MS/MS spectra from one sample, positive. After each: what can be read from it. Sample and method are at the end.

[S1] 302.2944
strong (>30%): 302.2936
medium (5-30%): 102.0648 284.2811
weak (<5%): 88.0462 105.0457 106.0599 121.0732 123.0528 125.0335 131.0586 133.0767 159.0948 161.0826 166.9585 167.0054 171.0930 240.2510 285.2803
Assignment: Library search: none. No formula scored well. Precursor loses H2O to 284.2811. Observed at 4.4 min.

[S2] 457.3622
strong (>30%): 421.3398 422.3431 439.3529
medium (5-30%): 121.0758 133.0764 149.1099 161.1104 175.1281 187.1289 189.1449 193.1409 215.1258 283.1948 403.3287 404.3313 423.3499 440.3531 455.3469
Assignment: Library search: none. No formula scored well. Precursor loses 2 H2O to 421.3398, 3 H2O to 403.3287. Observed at 6.7 min.

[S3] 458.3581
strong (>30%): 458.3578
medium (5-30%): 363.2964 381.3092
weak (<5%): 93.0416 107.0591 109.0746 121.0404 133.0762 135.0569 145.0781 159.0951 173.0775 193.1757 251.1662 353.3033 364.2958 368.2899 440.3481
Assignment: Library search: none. No formula scored well. Observed at 5.1 min.

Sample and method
Source given for the study: Rivulariaceae
Mass spectrometer: maXis
Method: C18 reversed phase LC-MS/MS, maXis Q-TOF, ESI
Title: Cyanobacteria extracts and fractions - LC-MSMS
